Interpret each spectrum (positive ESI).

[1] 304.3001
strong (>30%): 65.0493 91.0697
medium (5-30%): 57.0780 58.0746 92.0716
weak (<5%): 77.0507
Composition C21H38N+; not identified further. Much of the strong signal is not assigned to this ion. Eluted at 150 s.

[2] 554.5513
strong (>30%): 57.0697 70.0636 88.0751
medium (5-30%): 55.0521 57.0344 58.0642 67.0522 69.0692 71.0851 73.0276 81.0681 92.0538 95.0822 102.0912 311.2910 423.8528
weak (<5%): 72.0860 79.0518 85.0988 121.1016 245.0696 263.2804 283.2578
Tentative composition C35H72NO3+. Eluted at 145 s.
Peaks:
  m/z 57.0344 C3H5O+
  m/z 57.0697 C4H9+
  m/z 69.0692 C5H9+
  m/z 71.0851 C5H11+
  m/z 73.0276 C3H5O2+
  m/z 81.0681 C6H9+
  m/z 121.1016 C9H13+
  m/z 311.2910 C20H39O2+

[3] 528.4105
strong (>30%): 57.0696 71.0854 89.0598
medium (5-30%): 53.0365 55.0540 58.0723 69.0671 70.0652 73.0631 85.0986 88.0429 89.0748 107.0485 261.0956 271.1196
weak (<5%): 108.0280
[M+NH4]+ of C26H54O9; a weak lead is CCCCCCCCCCOCCOCCOCCOCCOCCOCCOCCOCCO or something close to it. Class: Organooxygen compounds. Eluted at 139 s.
Peaks:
  m/z 55.0540 C4H7+
  m/z 57.0696 C4H9+
  m/z 71.0854 C5H11+
  m/z 73.0631 C4H9O+
  m/z 89.0598 C4H9O2+
  m/z 107.0485 C7H7O+
Ranked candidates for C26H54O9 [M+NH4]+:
  CCCCCCCCCCOCCOCCOCCOCCOCCOCCOCCOCCO, p=61%
  none of these, p=39%

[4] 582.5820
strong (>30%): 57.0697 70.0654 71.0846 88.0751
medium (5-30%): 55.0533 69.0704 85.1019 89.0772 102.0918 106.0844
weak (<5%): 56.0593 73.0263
Tentative formulas, best first: C37H76NO3+, score 0.72. If right, neutral C37H75NO3, [M+H]+. Under C37H76NO3+: fragment formulas: 106.0844 C4H12NO2+, 102.0918 C5H12NO+, 88.0751 C4H10NO+, 85.1019 C6H13+, 71.0846 C5H11+, 70.0654 C4H8N+, 69.0704 C5H9+, 57.0697 C4H9+, 55.0533 C4H7+. Eluted at 176 s.

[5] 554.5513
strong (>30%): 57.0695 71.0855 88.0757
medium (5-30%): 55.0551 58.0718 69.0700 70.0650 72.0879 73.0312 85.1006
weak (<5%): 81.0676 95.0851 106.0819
Tentative composition C35H72NO3+. Eluted at 172 s.
Peaks:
  m/z 55.0551 C4H7+
  m/z 57.0695 C4H9+
  m/z 69.0700 C5H9+
  m/z 71.0855 C5H11+
  m/z 85.1006 C6H13+
  m/z 95.0851 C7H11+

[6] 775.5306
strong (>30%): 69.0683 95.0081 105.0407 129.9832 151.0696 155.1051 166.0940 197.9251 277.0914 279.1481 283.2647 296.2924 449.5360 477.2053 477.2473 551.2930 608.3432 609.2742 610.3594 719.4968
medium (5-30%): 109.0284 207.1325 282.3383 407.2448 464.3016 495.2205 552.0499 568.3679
By mass alone: 69.0683 C5H9+. Eluted at 206 s.

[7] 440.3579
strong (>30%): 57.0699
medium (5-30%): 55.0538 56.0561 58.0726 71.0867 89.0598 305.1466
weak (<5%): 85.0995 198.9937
C22H50NO7+; most likely C22H46O7 as [M+NH4]+. No structure assigned. Class: Organooxygen compounds. Eluted at 140 s.
Peaks:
  m/z 55.0538 C4H7+
  m/z 57.0699 C4H9+
  m/z 71.0867 C5H11+
  m/z 85.0995 C6H13+
  m/z 89.0598 C4H9O2+
Ranked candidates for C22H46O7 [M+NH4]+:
  CCCCCCCCCCOCCOCCOCCOCCOCCOCCO, p=50%
  none of these, p=50%

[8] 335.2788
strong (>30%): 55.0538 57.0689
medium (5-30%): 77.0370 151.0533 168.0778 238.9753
Tentative composition C18H39O5+. Eluted at 141 s.
Peaks:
  m/z 55.0538 C4H7+
  m/z 57.0689 C4H9+
  m/z 77.0370 C6H5+
Ranked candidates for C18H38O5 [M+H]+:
  2-[2-[2-(2-decoxyethoxy)ethoxy]ethoxy]ethanol, CCCCCCCCCCOCCOCCOCCOCCO, p=25%
  2-[2-[2-[2-(8-methylnonoxy)ethoxy]ethoxy]ethoxy]ethanol, CC(C)CCCCCCCOCCOCCOCCOCCO, p=4%
  2-[2-[2-[2-(3-methylnonoxy)ethoxy]ethoxy]ethoxy]ethanol, CCCCCCC(C)CCOCCOCCOCCOCCO, p=3%
  none of these, p=68%

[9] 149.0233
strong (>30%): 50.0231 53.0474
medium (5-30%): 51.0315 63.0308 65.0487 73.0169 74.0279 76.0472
Tentative composition C8H5O3+. Much of the strong signal is not assigned to this ion. Eluted at 150 s.

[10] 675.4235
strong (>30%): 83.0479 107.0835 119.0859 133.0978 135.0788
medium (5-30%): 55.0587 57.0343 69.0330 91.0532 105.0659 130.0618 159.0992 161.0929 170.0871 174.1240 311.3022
By mass alone: 119.0859 C9H11+, 57.0343 C3H5O+. Eluted at 189 s.

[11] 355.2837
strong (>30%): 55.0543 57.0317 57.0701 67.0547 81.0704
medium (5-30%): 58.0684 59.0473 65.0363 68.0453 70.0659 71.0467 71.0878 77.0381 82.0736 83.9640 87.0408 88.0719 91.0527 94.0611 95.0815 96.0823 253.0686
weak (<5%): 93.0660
By mass alone: 81.0704 C6H9+, 70.0659 C4H8N+, 67.0547 C5H7+, 59.0473 C3H7O+, 57.0701 C4H9+, 57.0317 C3H5O+, 55.0543 C4H7+. Often a marker: 70.0659 (proline immonium); isomers are possible. Tentative formulas, best first: C22H35N4+, score 0.10. Eluted at 147 s.

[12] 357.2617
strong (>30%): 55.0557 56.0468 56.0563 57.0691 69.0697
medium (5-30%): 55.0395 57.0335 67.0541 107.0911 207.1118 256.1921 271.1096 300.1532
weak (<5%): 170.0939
Tentative composition C18H38NaO5+. This ion alone may not settle the call. Eluted at 142 s.

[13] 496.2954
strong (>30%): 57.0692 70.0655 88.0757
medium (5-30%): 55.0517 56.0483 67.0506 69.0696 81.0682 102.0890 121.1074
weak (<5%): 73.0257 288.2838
Tentative composition C28H44NNaO3P+. This ion alone may not settle the call. Eluted at 174 s.
Peaks:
  m/z 56.0483 C3H6N+
  m/z 57.0692 C4H9+
  m/z 69.0696 C5H9+
  m/z 70.0655 C4H8N+

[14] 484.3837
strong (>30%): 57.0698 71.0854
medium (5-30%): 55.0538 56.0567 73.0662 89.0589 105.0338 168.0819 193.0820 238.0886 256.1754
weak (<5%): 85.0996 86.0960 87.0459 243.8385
C24H54NO8+; most likely C24H50O8 as [M+NH4]+. No structure assigned. Class: Organooxygen compounds. Eluted at 139 s.
Peaks:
  m/z 55.0538 C4H7+
  m/z 57.0698 C4H9+
  m/z 71.0854 C5H11+
  m/z 73.0662 C4H9O+
  m/z 85.0996 C6H13+
  m/z 89.0589 C4H9O2+
  m/z 105.0338 C7H5O+
Ranked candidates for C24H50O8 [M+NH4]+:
  CCCCCCCCCCOCCOCCOCCOCCOCCOCCOCCO, p=50%
  CC(C)CCCCCCCOCCOCCOCCOCCOCCOCCOCCO, p=5%
  CCCCCCCCOCCOCCOCCOCCOCCOCCOCCOCC, p=4%
  none of these, p=41%

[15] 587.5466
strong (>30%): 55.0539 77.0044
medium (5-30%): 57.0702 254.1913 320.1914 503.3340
Composition C36H72N2NaO2+; not identified further. This ion alone may not settle the call. Eluted at 212 s.

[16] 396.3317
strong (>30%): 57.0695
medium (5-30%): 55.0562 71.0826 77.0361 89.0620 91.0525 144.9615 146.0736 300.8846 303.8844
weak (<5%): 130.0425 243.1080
C20H46NO6+; most likely C20H42O6 as [M+NH4]+. No structure assigned. Class: Organooxygen compounds. This scan alone may not settle the call. Eluted at 141 s.
Peaks:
  m/z 57.0695 C4H9+
  m/z 91.0525 C7H7+
Ranked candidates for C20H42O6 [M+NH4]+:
  2-[2-[2-[2-(2-decoxyethoxy)ethoxy]ethoxy]ethoxy]ethanol, CCCCCCCCCCOCCOCCOCCOCCOCCO, p=27%
  CCCCCCC(C)CCOCCOCCOCCOCCOCCO, p=4%
  none of these, p=69%

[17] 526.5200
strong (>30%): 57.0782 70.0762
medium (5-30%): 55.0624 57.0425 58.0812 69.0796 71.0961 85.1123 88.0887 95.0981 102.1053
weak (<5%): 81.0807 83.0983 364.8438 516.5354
Composition C33H68NO3+; not identified further. This scan alone may not settle the call. Much of the strong signal is not assigned to this ion. Eluted at 152 s.

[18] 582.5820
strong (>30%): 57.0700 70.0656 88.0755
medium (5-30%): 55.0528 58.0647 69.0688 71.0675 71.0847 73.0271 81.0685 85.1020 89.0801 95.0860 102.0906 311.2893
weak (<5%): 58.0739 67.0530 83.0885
Tentative formulas, best first: C37H76NO3+, score 0.70. If right, neutral C37H75NO3, [M+H]+. Under C37H76NO3+: fragment formulas: 102.0906 C5H12NO+, 95.0860 C7H11+, 88.0755 C4H10NO+, 85.1020 C6H13+, 81.0685 C6H9+, 73.0271 C3H5O2+, 71.0847 C5H11+, 70.0656 C4H8N+, 69.0688 C5H9+, 67.0530 C5H7+, 58.0647 C3H8N+, 57.0700 C4H9+, 55.0528 C4H7+. Eluted at 147 s.

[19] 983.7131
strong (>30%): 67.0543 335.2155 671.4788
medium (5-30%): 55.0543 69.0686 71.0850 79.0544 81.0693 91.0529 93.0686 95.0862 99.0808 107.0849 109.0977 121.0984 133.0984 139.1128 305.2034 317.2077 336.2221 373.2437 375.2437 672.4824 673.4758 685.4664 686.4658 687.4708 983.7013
C57H100NaO11+; most likely C57H100O11 as [M+Na]+. No structure assigned. Class: Glycerolipids. Eluted at 208 s.
Peaks:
  m/z 55.0543 C4H7+
  m/z 67.0543 C5H7+
  m/z 69.0686 C5H9+
  m/z 71.0850 C5H11+
  m/z 79.0544 C6H7+
  m/z 81.0693 C6H9+
  m/z 95.0862 C7H11+
  m/z 99.0808 C6H11O+
  m/z 107.0849 C8H11+
  m/z 139.1128 C9H15O+
  m/z 335.2155 C18H32NaO4+
  m/z 671.4788 C39H68NaO7+
  m/z 687.4708 C37H67O11+
  m/z 983.7013 precursor

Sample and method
Sample origin: Antarctic bacteria
MS platform: Agilent QTOF
Sample: medium: M2
Data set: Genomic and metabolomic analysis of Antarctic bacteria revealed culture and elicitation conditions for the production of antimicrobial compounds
Keywords: Metabolome, Antarctic, Bacteria
Repository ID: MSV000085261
